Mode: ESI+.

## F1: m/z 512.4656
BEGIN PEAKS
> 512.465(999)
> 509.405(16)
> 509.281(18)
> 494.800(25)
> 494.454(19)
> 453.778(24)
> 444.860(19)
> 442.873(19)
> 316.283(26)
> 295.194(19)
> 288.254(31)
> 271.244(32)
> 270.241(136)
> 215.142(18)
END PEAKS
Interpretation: Tentative composition C31H62NO4+. This scan alone may not settle the call. tR 17.0 min.

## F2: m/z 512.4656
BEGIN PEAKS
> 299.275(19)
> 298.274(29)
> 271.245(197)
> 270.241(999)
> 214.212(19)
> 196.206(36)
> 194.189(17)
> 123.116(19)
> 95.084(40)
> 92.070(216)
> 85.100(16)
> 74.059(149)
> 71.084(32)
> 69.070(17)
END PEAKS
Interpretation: Tentative composition C31H62NO4+. tR 17.0 min.

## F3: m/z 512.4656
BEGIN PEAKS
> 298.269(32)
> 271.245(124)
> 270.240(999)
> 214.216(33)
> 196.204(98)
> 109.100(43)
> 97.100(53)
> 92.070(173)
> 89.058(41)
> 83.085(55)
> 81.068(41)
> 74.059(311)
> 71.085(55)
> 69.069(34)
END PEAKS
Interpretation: Tentative composition C31H62NO4+. tR 17.0 min.

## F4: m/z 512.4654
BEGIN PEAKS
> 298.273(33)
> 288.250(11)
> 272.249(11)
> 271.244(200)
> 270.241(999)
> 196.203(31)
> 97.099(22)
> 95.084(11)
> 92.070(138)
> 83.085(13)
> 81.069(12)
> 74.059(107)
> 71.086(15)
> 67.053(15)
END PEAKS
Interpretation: Tentative composition C31H62NO4+. tR 17.0 min.

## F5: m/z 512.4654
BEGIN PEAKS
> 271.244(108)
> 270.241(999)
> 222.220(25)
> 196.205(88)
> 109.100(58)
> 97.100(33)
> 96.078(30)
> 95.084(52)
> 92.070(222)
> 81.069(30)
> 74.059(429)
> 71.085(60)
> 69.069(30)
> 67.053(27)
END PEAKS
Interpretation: Tentative composition C31H62NO4+. tR 17.0 min.

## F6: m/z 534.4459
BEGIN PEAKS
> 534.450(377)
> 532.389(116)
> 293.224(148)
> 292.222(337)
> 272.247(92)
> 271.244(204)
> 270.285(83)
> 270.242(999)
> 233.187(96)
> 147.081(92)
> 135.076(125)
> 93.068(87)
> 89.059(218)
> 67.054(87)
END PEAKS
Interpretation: Tentative composition C31H61NNaO4+. Another ion of the same compound would help confirm this. tR 17.0 min.

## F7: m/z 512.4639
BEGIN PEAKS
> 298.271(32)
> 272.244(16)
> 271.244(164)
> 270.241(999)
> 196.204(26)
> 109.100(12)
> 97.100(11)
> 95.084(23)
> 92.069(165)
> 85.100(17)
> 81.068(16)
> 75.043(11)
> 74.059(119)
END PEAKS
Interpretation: Tentative composition C31H62NO4+. tR 17.0 min.

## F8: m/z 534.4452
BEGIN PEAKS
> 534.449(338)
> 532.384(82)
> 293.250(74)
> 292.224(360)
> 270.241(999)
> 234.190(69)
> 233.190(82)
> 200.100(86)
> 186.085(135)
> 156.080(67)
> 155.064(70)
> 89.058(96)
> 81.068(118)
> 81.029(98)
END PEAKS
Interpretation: Tentative composition C31H61NNaO4+. Another ion of the same compound would help confirm this. tR 17.0 min.

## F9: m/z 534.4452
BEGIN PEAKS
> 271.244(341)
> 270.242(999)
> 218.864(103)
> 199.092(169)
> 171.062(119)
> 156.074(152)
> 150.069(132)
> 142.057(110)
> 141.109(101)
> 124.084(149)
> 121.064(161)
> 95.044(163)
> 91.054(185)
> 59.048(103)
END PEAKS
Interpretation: Tentative composition C31H61NNaO4+. Another ion of the same compound would help confirm this. tR 17.0 min.

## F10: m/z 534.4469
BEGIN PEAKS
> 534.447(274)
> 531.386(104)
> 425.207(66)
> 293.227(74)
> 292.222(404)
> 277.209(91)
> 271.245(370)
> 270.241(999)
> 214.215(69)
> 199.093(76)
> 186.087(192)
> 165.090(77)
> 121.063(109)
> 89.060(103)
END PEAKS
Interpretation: Tentative composition C31H61NNaO4+. Another ion of the same compound would help confirm this. tR 17.1 min.

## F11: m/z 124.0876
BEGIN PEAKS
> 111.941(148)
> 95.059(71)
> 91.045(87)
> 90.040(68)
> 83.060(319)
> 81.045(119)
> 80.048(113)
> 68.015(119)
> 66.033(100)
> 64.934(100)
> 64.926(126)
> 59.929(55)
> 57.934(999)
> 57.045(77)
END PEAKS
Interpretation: Tentative composition C6H10N3+. This scan alone may not settle the call. Much of the strong signal is not assigned to this ion. tR 17.1 min.

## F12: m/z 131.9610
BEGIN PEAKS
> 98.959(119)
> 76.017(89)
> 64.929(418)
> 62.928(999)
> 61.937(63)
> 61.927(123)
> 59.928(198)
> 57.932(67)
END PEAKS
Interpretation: Reads as inorganic or metal-containing ion. tR 17.3 min.

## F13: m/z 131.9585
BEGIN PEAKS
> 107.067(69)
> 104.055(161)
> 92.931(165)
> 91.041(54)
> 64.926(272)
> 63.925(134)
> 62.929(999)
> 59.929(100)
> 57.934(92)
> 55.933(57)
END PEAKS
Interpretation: Reads as inorganic or metal-containing ion. tR 17.3 min.

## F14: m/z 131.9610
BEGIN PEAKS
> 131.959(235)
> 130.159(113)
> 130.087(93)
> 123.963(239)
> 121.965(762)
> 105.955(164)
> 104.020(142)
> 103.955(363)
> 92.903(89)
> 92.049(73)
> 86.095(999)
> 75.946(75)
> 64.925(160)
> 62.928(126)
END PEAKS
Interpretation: Reads as inorganic or metal-containing ion. tR 17.4 min.

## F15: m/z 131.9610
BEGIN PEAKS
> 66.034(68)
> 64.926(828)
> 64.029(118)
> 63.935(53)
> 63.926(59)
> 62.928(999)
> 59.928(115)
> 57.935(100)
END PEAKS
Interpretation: Reads as inorganic or metal-containing ion. tR 17.4 min.

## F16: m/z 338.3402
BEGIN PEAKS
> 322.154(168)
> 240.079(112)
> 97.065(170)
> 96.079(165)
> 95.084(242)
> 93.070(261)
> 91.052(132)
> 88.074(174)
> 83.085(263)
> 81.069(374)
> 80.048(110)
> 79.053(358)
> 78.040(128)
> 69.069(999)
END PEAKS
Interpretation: Tentative composition C22H44NO+. This scan alone may not settle the call. tR 17.9 min.

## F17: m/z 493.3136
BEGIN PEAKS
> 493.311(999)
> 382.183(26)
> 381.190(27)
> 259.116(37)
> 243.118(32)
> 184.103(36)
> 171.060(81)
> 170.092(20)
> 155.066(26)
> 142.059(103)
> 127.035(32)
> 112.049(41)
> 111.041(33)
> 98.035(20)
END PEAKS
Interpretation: Tentative composition C26H46NaO7+. This spectrum alone may not be enough to confirm it. tR 18.8 min.

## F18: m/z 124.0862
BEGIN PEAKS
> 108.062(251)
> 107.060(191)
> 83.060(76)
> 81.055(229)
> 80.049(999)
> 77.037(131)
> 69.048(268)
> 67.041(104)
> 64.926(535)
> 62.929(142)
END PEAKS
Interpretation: Tentative composition C6H10N3+. This scan alone may not settle the call. tR 18.9 min.

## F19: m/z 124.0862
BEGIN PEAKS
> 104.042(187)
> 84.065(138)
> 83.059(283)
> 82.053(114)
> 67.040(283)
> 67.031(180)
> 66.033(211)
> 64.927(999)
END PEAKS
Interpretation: Tentative composition C6H10N3+. This scan alone may not settle the call. Much of the strong signal is not assigned to this ion. tR 18.9 min.

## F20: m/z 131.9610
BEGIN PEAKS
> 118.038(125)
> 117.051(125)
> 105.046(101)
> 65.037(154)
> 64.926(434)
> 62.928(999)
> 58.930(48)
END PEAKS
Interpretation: Reads as inorganic or metal-containing ion. tR 19.0 min.

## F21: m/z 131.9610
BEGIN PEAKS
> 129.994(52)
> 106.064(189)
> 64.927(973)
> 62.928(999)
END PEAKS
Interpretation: Reads as inorganic or metal-containing ion. tR 19.0 min.

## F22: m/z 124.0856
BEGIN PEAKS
> 121.074(201)
> 109.073(105)
> 108.067(95)
> 106.048(115)
> 84.055(105) "C3H6N3+ loss of C3H4"
> 83.062(135)
> 80.049(999) "C5H6N+ loss of CH4N2"
> 78.032(176)
> 67.041(186)
> 66.045(141)
> 66.033(151) "C4H4N+ loss of C2H6N2"
> 65.025(115)
> 64.926(487)
> 63.023(226) "C5H3+ loss of CH7N3"
END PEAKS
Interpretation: Tentatively 2-amino-4,6-dimethylpyrimidine, Cc1cc(C)nc(N)n1 (C6H9N3, [M+H]+). This scan alone may not settle the call. tR 19.1 min.
Possible structures for C6H9N3 [M+H]+ (probability): 2-amino-4,6-dimethylpyrimidine, Cc1cc(C)nc(N)n1: 0.58; other: 0.42

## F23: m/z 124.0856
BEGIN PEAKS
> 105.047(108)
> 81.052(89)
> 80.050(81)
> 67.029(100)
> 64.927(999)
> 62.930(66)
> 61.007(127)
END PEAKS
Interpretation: Likely formula C6H9N3 ([M+H]+, ion C6H10N3+). Much of the strong signal is not assigned to this ion. tR 19.1 min.

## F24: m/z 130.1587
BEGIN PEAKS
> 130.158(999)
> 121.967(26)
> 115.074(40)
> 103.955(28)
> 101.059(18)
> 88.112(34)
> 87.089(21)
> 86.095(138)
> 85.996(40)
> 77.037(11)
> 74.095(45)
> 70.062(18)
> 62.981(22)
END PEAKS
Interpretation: Tentative composition C8H20N+. tR 19.1 min.

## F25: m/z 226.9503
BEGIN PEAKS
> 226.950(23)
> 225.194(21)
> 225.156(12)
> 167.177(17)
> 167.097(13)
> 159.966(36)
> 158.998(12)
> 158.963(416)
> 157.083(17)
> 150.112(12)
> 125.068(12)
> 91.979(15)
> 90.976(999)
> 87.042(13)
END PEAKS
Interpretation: Likely salt cluster ion: C3HO4F3Na3+. tR 19.2 min.

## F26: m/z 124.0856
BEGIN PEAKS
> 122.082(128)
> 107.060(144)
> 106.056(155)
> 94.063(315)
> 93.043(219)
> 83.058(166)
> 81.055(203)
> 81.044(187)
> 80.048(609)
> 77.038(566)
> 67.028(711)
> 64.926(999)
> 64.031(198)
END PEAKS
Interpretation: Tentative composition C6H10N3+. This scan alone may not settle the call. tR 19.2 min.

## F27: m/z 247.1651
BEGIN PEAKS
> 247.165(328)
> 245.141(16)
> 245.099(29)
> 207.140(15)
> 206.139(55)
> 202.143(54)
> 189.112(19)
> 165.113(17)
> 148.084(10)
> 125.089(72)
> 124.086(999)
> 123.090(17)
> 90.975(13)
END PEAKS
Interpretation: Tentative composition C12H19N6+. tR 19.3 min.

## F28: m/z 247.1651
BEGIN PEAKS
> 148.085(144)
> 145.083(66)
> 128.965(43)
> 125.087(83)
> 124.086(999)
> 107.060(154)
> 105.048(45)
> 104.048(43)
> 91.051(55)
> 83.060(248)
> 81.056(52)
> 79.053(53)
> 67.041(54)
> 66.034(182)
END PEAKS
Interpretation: Tentative composition C12H19N6+. tR 19.3 min.

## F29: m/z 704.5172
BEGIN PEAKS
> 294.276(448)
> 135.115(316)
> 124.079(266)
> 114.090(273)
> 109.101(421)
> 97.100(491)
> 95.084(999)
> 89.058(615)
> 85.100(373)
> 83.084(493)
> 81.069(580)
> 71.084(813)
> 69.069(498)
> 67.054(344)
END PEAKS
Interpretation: Tentative composition C38H75NO8P+. tR 19.3 min.

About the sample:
Instrument: impact
Run type: blank
Method: RP UPLC C18, Bruker impact II qTOF
Data set: qTOF data for P. camemberti grown with E. coli or P. psychrophila
